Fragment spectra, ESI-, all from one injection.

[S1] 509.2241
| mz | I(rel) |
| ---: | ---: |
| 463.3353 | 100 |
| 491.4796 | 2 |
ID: Tentative composition C22H37O13-. This scan alone may not settle the call. Some main peaks are unassigned, so the spectrum may be mixed. It comes off at 39.3 min. CE 35.

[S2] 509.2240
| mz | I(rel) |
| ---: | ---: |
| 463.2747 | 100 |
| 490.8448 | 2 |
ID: Tentative composition C22H37O13-. This scan alone may not settle the call. Some main peaks are unassigned, so the spectrum may be mixed. It comes off at 39.3 min. CE 35.

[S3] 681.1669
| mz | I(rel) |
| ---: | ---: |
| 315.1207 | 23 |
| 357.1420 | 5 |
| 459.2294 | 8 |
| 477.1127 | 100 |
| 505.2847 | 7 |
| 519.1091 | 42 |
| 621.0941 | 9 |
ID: Tentative composition C30H33O18-. This scan alone may not settle the call. It comes off at 40.1 min. CE 35.

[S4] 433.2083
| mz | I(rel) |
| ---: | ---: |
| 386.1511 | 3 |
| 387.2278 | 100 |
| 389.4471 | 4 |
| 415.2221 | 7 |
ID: Tentative composition C20H33O10-. This scan alone may not settle the call. Some main peaks are unassigned, so the spectrum may be mixed. It comes off at 40.4 min. CE 35.

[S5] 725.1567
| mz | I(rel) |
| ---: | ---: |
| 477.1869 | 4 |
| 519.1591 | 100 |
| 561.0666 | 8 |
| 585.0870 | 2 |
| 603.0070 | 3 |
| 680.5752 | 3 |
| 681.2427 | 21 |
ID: Tentative composition C31H33O20-. This scan alone may not settle the call. It comes off at 39.3 min. CE 35.

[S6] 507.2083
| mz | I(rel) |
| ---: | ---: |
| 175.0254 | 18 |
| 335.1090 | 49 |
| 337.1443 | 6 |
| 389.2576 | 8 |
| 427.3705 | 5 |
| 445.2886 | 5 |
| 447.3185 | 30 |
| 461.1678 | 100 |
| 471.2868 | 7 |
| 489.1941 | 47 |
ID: Tentative composition C22H35O13-. This scan alone may not settle the call. It comes off at 39.5 min. CE 35.

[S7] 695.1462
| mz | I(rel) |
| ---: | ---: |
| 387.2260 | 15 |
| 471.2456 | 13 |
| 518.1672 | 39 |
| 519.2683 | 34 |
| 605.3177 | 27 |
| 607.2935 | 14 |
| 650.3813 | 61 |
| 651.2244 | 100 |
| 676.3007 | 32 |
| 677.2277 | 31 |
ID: Tentative composition C30H31O19-. Some main peaks are unassigned, so the spectrum may be mixed. It comes off at 39.6 min. CE 35.

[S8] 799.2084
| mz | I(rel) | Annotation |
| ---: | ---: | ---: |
| 240.0346 | 6 |  |
| 254.9857 | 8 |  |
| 282.9108 | 11 |  |
| 283.9914 | 10 |  |
| 298.1117 | 10 |  |
| 299.0974 | 100 | C10H19O10- |
| 313.1808 | 13 | C20H25O3- |
| 341.1210 | 12 |  |
| 623.1716 | 77 |  |
| 755.2950 | 5 |  |
ID: [M-H]- of C38H40O19; a weak lead is isoscoparin 2''-[6-(E)-feruloylglucoside], COc1cc(C=CC(=O)OCC2OC(OC3C(c4c(O)cc5oc(-c6ccc(O)c(OC)c6)cc(=O)c5c4O)OC(CO)C(O)C3O)C(O)C(O)C2O)ccc1O or something close to it. This scan alone may not settle the call. It comes off at 39.2 min. CE 35.
Possible structures for C38H40O19 [M-H]- (probability): isoscoparin 2''-[6-(E)-feruloylglucoside], COc1cc(C=CC(=O)OCC2OC(OC3C(c4c(O)cc5oc(-c6ccc(O)c(OC)c6)cc(=O)c5c4O)OC(CO)C(O)C3O)C(O)C(O)C2O)ccc1O: 9%; COc1cc(C=CC(=O)OCC2OC(Oc3c(-c4ccc(O)c(OC)c4)oc4cc(O)cc(O)c4c3=O)C(OC3OC(C)C(O)C(O)C3O)C(O)C2O)ccc1O: 8%; CCC1OC(Oc2c(-c3ccc(O)c(O)c3)oc3cc(O)cc(O)c3c2=O)C(OC2OC(COC(=O)C=Cc3ccc(O)c(OC)c3)C(O)C(O)C2O)C(O)C1O: 6%; COc1cc(C=CC(=O)OCC2OC(OC3C(Oc4c(-c5ccc(O)c(O)c5)oc5cc(C)cc(O)c5c4=O)OC(CO)C(O)C3O)C(O)C(O)C2O)ccc1O: 4%; Isorhamnetin 3-(3'''-ferulylrobinobioside), COc1cc(C=CC(=O)OC2C(O)C(C)OC(OCC3OC(Oc4c(-c5ccc(O)c(OC)c5)oc5cc(O)cc(O)c5c4=O)C(O)C(O)C3O)C2O)ccc1O: 3%; other: 70%

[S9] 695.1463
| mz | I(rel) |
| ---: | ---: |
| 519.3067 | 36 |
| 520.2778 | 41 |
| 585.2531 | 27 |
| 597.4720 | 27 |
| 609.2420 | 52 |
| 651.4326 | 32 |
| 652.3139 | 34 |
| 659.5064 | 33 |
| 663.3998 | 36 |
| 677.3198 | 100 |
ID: Tentative composition C30H31O19-. This scan alone may not settle the call. Some main peaks are unassigned, so the spectrum may be mixed. It comes off at 39.7 min. CE 35.

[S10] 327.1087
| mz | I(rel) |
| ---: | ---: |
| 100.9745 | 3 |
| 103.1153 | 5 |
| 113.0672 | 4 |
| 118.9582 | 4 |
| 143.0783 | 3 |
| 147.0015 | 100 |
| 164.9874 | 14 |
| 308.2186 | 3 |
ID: Tentative composition C15H19O8-. This scan alone may not settle the call. Some main peaks are unassigned, so the spectrum may be mixed. It comes off at 39.6 min. CE 35.

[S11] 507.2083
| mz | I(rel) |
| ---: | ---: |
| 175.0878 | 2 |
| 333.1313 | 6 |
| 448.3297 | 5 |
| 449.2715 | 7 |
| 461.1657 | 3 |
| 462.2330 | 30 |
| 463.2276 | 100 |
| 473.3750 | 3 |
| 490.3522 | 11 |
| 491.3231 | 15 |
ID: Tentative composition C22H35O13-. This ion alone may not settle the call. Some main peaks are unassigned, so the spectrum may be mixed. It comes off at 40.3 min. CE 35.

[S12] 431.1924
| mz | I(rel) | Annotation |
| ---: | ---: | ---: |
| 160.9899 | 3 |  |
| 205.1734 | 3 |  |
| 223.1868 | 5 |  |
| 385.1885 | 100 | C19H29O8- (CH2O2 lost) |
ID: Tentative composition C20H31O10-. It comes off at 39.7 min. CE 35.

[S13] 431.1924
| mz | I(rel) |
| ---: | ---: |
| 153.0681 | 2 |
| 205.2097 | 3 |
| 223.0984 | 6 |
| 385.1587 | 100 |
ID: Tentative composition C20H31O10-. This scan alone may not settle the call. Some main peaks are unassigned, so the spectrum may be mixed. It comes off at 39.7 min. CE 35.

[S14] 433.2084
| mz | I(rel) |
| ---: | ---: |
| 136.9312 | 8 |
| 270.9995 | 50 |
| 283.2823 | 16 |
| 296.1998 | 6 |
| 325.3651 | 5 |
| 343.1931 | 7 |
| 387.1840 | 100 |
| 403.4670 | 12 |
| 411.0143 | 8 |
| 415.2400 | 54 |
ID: Tentative composition C20H33O10-. This scan alone may not settle the call. Some main peaks are unassigned, so the spectrum may be mixed. It comes off at 40.3 min. CE 35.

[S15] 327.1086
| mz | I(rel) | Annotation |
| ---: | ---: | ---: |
| 101.0227 | 4 |  |
| 103.0710 | 6 |  |
| 113.0832 | 4 |  |
| 118.9804 | 6 |  |
| 143.0926 | 3 |  |
| 147.0658 | 100 | C6H11O4- (C9H8O4 lost) |
| 164.9784 | 19 |  |
| 308.1324 | 6 |  |
| 309.2007 | 4 |  |
ID: Tentative composition C15H19O8-. This scan alone may not settle the call. It comes off at 39.4 min. CE 35.
Possible structures for C15H20O8 [M-H]- (probability): O=C(CCOC1OC(CO)C(O)C(O)C1O)c1ccc(O)cc1: 11%; Oc1ccc(C=CCOCC2OC(O)C(O)C(O)C2O)cc1O: 3%; other: 86%

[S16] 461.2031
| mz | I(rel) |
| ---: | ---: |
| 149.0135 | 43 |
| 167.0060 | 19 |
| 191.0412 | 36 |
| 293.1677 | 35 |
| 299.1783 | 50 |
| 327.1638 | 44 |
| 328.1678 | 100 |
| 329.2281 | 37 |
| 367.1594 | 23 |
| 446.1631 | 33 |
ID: Tentative composition C21H33O11-. This scan alone may not settle the call. Some main peaks are unassigned, so the spectrum may be mixed. It comes off at 39.9 min. CE 35.

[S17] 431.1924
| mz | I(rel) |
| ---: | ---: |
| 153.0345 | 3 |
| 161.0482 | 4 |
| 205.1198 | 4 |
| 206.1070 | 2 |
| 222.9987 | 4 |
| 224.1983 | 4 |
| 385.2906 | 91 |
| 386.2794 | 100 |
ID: Tentative composition C20H31O10-. This scan alone may not settle the call. Some main peaks are unassigned, so the spectrum may be mixed. It comes off at 39.8 min. CE 35.

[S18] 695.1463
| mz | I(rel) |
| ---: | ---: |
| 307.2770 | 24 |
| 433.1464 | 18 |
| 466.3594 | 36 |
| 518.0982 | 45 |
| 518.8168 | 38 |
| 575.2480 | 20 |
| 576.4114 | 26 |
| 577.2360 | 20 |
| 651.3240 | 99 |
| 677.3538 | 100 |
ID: Tentative composition C30H31O19-. This scan alone may not settle the call. Some main peaks are unassigned, so the spectrum may be mixed. It comes off at 39.7 min. CE 35.

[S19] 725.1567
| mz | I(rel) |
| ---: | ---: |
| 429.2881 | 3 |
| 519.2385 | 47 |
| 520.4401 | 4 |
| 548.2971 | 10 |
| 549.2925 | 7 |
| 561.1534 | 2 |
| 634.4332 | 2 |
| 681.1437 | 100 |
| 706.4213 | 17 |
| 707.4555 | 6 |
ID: Tentative composition C31H33O20-. This scan alone may not settle the call. Some main peaks are unassigned, so the spectrum may be mixed. It comes off at 40.0 min. CE 35.

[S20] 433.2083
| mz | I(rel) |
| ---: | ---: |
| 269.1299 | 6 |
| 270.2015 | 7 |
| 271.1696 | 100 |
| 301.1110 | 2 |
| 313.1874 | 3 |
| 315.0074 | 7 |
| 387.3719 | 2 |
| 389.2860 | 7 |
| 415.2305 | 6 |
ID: Candidate ion formulas, none certain: C21H29N4O6- (score 0.22, explains 52%). It comes off at 39.2 min. CE 35.

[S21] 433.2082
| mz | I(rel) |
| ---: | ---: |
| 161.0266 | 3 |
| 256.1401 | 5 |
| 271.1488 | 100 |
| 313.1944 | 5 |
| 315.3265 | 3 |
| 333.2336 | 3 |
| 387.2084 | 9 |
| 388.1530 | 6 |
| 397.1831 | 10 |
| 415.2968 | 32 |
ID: Tentative composition C20H33O10-. Some main peaks are unassigned, so the spectrum may be mixed. It comes off at 39.0 min. CE 35.

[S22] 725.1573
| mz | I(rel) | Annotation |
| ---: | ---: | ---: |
| 447.1235 | 4 |  |
| 477.2095 | 3 |  |
| 519.2148 | 31 |  |
| 548.4000 | 3 |  |
| 561.0686 | 6 | C28H17O13- (C3H16O7 lost) |
| 681.0950 | 100 | C28H25O20- (C3H8 lost) |
| 689.3972 | 3 |  |
| 705.9687 | 4 |  |
| 707.3633 | 4 |  |
ID: Tentative composition C31H33O20-. This scan alone may not settle the call. It comes off at 39.9 min. CE 35.

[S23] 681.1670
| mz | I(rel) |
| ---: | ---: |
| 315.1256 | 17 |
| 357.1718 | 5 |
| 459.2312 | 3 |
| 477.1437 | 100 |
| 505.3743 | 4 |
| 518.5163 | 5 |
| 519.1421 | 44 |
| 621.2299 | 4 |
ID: Tentative composition C30H33O18-. This scan alone may not settle the call. It comes off at 40.0 min. CE 35.

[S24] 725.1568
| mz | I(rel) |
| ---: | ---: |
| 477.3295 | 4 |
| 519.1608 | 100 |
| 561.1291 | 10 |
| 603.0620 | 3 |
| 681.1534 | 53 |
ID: Tentative composition C31H33O20-. This scan alone may not settle the call. It comes off at 39.4 min. CE 35.

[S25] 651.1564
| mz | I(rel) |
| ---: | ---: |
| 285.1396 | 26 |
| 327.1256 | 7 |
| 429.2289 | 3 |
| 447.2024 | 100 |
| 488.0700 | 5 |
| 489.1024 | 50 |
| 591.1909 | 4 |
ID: Tentative composition C29H31O17-. It comes off at 39.6 min. CE 35.

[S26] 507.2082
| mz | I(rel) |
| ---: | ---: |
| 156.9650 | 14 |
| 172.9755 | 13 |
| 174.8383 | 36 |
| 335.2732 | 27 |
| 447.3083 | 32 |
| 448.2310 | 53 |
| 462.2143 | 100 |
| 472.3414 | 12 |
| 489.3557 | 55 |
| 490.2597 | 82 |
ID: Tentative composition C22H35O13-. This ion alone may not settle the call. Some main peaks are unassigned, so the spectrum may be mixed. It comes off at 39.9 min. CE 35.

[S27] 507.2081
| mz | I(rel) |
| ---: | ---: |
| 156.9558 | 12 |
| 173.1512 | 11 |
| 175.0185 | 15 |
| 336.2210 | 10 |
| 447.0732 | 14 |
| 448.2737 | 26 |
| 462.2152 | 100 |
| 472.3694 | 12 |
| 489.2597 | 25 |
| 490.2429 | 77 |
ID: Tentative composition C22H35O13-. This ion alone may not settle the call. Some main peaks are unassigned, so the spectrum may be mixed. It comes off at 39.9 min. CE 35.

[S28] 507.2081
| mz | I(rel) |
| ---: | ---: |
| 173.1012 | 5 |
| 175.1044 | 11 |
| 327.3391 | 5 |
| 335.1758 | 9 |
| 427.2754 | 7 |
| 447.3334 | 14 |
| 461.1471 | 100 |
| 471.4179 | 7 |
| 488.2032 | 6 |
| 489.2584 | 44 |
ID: Tentative composition C22H35O13-. This ion alone may not settle the call. Some main peaks are unassigned, so the spectrum may be mixed. It comes off at 40.1 min. CE 35.

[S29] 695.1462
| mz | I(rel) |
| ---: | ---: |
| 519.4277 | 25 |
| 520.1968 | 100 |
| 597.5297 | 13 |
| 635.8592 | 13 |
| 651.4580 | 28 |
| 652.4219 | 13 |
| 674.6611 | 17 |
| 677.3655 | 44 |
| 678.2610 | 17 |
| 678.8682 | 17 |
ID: Tentative composition C30H31O19-. This scan alone may not settle the call. Some main peaks are unassigned, so the spectrum may be mixed. It comes off at 39.6 min. CE 35.

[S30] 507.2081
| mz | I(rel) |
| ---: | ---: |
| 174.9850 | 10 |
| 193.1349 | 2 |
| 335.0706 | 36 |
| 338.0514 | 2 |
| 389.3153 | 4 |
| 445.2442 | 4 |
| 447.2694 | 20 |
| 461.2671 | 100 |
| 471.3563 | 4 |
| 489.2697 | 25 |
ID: Tentative composition C22H35O13-. This ion alone may not settle the call. Some main peaks are unassigned, so the spectrum may be mixed. It comes off at 39.6 min. CE 35.

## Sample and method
Listed for the study as a whole: Petroselinum crispum, blank sample
MS platform: LTQ-FT (Thermo Fisher Scientific)
Sample: cultivar: Paramount; organism: Petroselinum crispum; treatment: greenhouse grown, 34S labeled; tissue: shoot
Project: LC-MS analysis of parsley
Accession: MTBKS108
